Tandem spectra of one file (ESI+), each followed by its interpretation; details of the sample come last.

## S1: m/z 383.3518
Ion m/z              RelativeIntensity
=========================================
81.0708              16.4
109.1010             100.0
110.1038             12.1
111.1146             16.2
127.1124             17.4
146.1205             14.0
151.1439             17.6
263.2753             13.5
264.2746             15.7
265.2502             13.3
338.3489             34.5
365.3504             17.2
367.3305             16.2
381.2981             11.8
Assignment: Best ion formula, uncertain: C24H47O3+. Elutes at 470 s.

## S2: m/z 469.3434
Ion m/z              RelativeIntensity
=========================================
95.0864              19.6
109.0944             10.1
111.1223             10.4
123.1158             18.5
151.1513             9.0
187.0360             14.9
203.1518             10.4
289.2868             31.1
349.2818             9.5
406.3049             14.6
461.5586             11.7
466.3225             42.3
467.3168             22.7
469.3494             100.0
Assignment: Fragments with one fitting formula: 123.1158 C9H15+. Elutes at 471 s.

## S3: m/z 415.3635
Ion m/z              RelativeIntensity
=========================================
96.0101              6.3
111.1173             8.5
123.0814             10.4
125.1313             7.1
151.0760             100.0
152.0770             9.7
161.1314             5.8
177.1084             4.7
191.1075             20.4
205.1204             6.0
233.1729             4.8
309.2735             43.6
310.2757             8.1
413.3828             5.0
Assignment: Fragments with one fitting formula: 161.1314 C12H17+, 151.0760 C9H11O2+, 125.1313 C9H17+, 111.1173 C8H15+. Elutes at 471 s.

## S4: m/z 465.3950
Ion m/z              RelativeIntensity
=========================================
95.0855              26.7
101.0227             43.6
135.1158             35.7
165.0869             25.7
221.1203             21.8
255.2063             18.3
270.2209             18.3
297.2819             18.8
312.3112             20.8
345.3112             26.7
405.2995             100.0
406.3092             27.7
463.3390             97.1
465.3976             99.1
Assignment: Fragments with one fitting formula: 135.1158 C10H15+, 101.0227 C4H5O3+, 95.0855 C7H11+. Elutes at 471 s.

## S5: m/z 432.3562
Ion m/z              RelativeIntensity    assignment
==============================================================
98.9838              16.8
150.0658             8.9                  C7H8N3O+
151.0734             34.9                 C7H9N3O+•
152.0843             7.8
167.0718             7.4
191.1109             10.0
283.2569             9.0
309.2834             9.5
310.2771             8.6
413.3367             6.3
414.3486             100.0                C26H44N3O+ (H2O lost)
415.3559             19.3                 C26H45N3O+•
416.3561             5.7
430.3289             6.8
Assignment: Best ion formula, uncertain: C26H46N3O2+. This scan alone may not settle the call. Confidence 0.68. Elutes at 472 s.

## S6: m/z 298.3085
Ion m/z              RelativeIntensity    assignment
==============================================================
145.0940             6.6
148.1261             10.7
171.1178             11.5
173.0921             6.6
173.1339             11.0
186.1372             8.8
239.2421             8.2
242.2831             7.1                  C16H36N+ (C3H4O lost)
256.2628             100.0                C16H34NO+ (C3H6 lost)
257.2673             31.8
258.2743             6.3
281.0563             7.9
283.0302             7.1
298.3129             34.5                 C19H40NO+ (precursor)
Assignment: Likely formula C19H39NO ([M+H]+, ion C19H40NO+). This scan alone may not settle the call. Confidence 0.88. Elutes at 473 s.
Ranked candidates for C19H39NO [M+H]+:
- Hexadecanoic acid propylamide, CCCCCCCCCCCCCCCC(=O)NCCC, p=0.29
- Palmitoylisopropylamide, CCCCCCCCCCCCCCCC(=O)NC(C)C, p=0.04
- other, p=0.67

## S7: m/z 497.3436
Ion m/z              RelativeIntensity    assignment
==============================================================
89.0595              20.2
133.0863             24.0
155.0997             5.9
171.1388             3.6
177.1123             13.0
178.1208             3.3
221.1375             5.0
227.2039             3.7
311.2945             75.6                 C20H39O2+
312.2969             17.7
494.3170             8.7
494.5729             3.8
495.3236             7.0
497.3456             100.0                C26H50NaO7+ (precursor)
Assignment: Best ion formula, uncertain: C26H50NaO7+. Confidence 0.57. Elutes at 474 s.

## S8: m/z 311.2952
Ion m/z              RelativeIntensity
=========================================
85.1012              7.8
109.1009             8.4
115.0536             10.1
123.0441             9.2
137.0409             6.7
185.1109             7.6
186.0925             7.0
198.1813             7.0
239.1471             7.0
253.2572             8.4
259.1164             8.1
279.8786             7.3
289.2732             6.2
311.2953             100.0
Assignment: Best ion formula, uncertain: C20H39O2+. Elutes at 474 s.

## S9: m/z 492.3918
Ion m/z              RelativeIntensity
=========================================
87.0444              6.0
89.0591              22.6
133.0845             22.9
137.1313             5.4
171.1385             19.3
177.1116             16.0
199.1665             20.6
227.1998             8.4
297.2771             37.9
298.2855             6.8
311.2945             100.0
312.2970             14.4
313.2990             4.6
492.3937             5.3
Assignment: Fragments with one fitting formula: 171.1385 C10H19O2+, 89.0591 C4H9O2+, 87.0444 C4H7O2+. Commonly read as 89.0591 (polyethylene glycol unit), though other structures fit. Elutes at 474 s.

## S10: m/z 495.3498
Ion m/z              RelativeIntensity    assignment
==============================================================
87.0438              4.4                  C4H7O2+
89.0597              29.5
124.0786             2.9
133.0859             23.9
155.0983             2.6
177.1126             13.3
199.1678             2.7
221.1379             6.5
227.2032             3.9
265.1627             2.2
311.2942             100.0                C20H39O2+
312.2971             21.6
313.3034             2.3
477.3882             2.7
Assignment: Best ion formula, uncertain: C32H47O4+. This scan alone may not settle the call. Confidence 0.68. Elutes at 476 s.

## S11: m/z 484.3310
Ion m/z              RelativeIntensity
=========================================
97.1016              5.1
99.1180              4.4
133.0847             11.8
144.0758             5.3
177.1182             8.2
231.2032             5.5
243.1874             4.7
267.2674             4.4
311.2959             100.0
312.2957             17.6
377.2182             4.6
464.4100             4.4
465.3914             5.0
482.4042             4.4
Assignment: Fragments with one fitting formula: 144.0758 C5H10N3O2+, 97.1016 C7H13+. Elutes at 476 s.

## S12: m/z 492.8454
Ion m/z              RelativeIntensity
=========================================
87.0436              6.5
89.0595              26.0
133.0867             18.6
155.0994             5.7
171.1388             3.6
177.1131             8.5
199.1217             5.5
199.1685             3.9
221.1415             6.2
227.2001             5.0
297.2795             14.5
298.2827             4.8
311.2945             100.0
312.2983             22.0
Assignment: Fragments with one fitting formula: 89.0595 C4H9O2+, 87.0436 C4H7O2+. Commonly read as 89.0595 (polyethylene glycol unit), though other structures fit. Elutes at 476 s.

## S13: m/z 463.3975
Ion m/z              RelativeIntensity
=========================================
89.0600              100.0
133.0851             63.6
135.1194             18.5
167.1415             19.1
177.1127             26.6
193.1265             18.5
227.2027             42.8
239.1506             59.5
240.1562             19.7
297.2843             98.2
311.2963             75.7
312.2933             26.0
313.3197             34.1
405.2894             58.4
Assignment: Fragments with one fitting formula: 89.0600 C4H9O2+. Commonly read as 89.0600 (polyethylene glycol unit), though other structures fit. Elutes at 477 s.

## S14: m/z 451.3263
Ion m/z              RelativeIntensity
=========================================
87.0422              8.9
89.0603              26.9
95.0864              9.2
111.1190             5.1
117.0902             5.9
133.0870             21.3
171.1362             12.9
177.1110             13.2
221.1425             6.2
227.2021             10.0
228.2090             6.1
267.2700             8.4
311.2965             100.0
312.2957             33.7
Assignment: Fragments with one fitting formula: 95.0864 C7H11+, 89.0603 C4H9O2+. Commonly read as 89.0603 (polyethylene glycol unit), though other structures fit. Elutes at 478 s.

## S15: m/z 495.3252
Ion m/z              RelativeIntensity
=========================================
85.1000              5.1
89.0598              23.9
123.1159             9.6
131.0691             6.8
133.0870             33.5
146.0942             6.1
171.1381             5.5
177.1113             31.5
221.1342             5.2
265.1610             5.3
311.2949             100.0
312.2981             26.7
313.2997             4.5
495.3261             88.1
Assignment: Fragments with one fitting formula: 171.1381 C10H19O2+, 123.1159 C9H15+, 89.0598 C4H9O2+, 85.1000 C6H13+. Commonly read as 89.0598 (polyethylene glycol unit), though other structures fit. Elutes at 478 s.

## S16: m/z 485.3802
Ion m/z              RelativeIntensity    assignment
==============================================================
89.0591              4.0
110.1046             1.5
133.0889             1.1
173.1497             1.7
210.1210             1.7
267.2726             1.2
311.2948             27.1                 C20H39O2+
312.2997             10.5
313.3067             1.5
351.2024             1.7
482.3509             1.9
482.3948             1.6
483.3244             5.5
485.3804             100.0                C28H53O6+ (precursor)
Assignment: Best ion formula, uncertain: C28H53O6+. This scan alone may not settle the call. Confidence 0.73. Elutes at 479 s.
Ranked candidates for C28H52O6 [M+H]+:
- C=C(C)C(=O)OCCOCCOCCOC(=O)CCCCCCCCCCCCCCCCC, p=0.17
- other, p=0.83

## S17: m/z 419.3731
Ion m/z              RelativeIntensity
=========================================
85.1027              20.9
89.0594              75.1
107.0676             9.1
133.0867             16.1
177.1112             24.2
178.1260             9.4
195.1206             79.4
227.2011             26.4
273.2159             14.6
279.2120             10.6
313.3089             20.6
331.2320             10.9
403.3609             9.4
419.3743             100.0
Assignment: Likely formula C24H50O5 ([M+H]+, ion C24H51O5+). Elutes at 479 s.

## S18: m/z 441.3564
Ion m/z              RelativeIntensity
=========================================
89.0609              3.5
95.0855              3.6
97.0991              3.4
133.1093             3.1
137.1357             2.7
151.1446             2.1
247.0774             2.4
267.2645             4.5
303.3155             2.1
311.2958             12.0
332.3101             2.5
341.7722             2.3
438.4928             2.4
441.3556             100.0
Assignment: Best ion formula, uncertain: C26H49O5+. This scan alone may not settle the call. Elutes at 479 s.

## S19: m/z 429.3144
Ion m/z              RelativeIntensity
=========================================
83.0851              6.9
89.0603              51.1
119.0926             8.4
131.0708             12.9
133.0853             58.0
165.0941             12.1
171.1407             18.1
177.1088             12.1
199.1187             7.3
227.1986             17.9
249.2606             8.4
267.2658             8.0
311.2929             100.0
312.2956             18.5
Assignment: Fragments with one fitting formula: 131.0708 C6H11O3+, 89.0603 C4H9O2+, 83.0851 C6H11+. Commonly read as 89.0603 (polyethylene glycol unit), though other structures fit. Elutes at 480 s.

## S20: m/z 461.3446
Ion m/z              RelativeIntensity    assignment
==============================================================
89.0615              18.6
99.1163              5.2                  C7H15+
131.0872             5.2
133.0862             9.2
166.1014             6.4
188.1079             6.2
199.1265             5.9
205.1890             5.1
239.1476             9.2                  C10H23O6+
240.1676             5.4
283.2625             100.0                C18H35O2+
284.2667             15.3
311.2943             26.1                 C20H39O2+
312.2964             21.1
Assignment: Best ion formula, uncertain: C25H49O7+. This scan alone may not settle the call. Confidence 0.71. Elutes at 481 s.

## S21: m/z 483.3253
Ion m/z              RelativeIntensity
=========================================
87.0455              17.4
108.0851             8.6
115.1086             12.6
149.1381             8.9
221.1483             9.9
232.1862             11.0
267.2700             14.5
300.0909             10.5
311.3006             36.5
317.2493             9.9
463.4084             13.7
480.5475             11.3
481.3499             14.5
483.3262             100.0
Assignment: Best ion formula, uncertain: C26H47N2O4S+. This ion alone may not settle the call. Elutes at 481 s.

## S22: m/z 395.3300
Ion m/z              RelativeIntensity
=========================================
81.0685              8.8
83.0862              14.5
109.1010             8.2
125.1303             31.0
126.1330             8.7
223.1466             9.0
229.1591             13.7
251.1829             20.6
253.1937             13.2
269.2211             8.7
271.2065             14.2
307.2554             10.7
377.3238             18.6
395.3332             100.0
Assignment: Fragments with one fitting formula: 109.1010 C8H13+, 83.0862 C6H11+. Elutes at 482 s.

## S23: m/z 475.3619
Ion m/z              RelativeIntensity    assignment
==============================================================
98.9833              2.4
137.1062             2.9
163.0957             4.3                  C7H15O4+
283.2632             11.3                 C18H35O2+
311.2938             100.0                C20H39O2+
312.2065             2.1
312.2990             24.9
313.3057             6.4
Assignment: Likely 2-[2-[2-(2-octadecanoyloxyethoxy)ethoxy]ethoxy]acetic acid, CCCCCCCCCCCCCCCCCC(=O)OCCOCCOCCOCC(=O)O or a close isomer (C26H50O7, [M+H]+). Confidence 0.79. Elutes at 482 s.
Ranked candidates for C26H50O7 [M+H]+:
- 2-[2-[2-(2-octadecanoyloxyethoxy)ethoxy]ethoxy]acetic acid, CCCCCCCCCCCCCCCCCC(=O)OCCOCCOCCOCC(=O)O, p=0.79
- other, p=0.21

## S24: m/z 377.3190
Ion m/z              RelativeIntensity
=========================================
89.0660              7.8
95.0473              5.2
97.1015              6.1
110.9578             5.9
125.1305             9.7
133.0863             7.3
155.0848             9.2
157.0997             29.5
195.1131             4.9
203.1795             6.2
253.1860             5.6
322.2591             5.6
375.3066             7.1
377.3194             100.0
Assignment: Best ion formula, uncertain: C28H41+. This ion alone may not settle the call. Elutes at 483 s.

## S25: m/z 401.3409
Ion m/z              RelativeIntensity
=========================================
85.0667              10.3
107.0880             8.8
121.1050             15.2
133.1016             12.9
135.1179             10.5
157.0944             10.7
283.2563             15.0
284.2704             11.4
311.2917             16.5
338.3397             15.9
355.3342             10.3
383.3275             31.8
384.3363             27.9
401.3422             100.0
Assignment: Precursor loses CH2O2 to 355.3342. Fragments with one fitting formula: 133.1016 C10H13+. Elutes at 486 s.

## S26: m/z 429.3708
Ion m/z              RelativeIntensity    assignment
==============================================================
83.0852              6.4                  C6H11+
122.0716             4.8
137.0989             5.9
137.1297             6.9
165.0912             100.0                C10H13O2+
166.0924             7.6
191.1385             4.3
205.1227             3.9
248.2159             4.7
311.2524             4.5
311.2981             82.9
312.3076             10.9
427.3607             5.6
427.4271             5.1
Assignment: Best ion formula, uncertain: C29H49O2+. This scan alone may not settle the call. Confidence 0.81. Elutes at 487 s.

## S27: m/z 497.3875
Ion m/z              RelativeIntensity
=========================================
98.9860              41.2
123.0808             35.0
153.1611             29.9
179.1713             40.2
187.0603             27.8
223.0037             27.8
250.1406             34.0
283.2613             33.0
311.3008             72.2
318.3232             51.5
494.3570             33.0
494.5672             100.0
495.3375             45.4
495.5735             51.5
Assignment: Fragments with one fitting formula: 123.0808 C8H11O+. Elutes at 488 s.

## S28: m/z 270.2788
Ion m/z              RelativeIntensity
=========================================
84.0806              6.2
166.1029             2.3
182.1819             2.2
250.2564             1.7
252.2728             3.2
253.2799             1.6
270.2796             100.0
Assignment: The ion is C17H36NO+. Elutes at 488 s.

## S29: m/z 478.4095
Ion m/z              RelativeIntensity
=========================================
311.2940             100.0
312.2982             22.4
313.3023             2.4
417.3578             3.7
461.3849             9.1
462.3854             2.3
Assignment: The ion is C26H56NO6+. Much of the strong signal is not assigned to this ion. Elutes at 494 s.

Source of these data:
Sample origin: Homo sapiens
Acquired on: maXis
Study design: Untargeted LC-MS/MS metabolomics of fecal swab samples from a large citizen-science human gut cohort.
Material: feces
Extract: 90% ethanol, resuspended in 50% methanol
Clinical group: unhealthy (not otherwise specified)
Dataset: AmericanGut3K dataset
Tags: Fecal
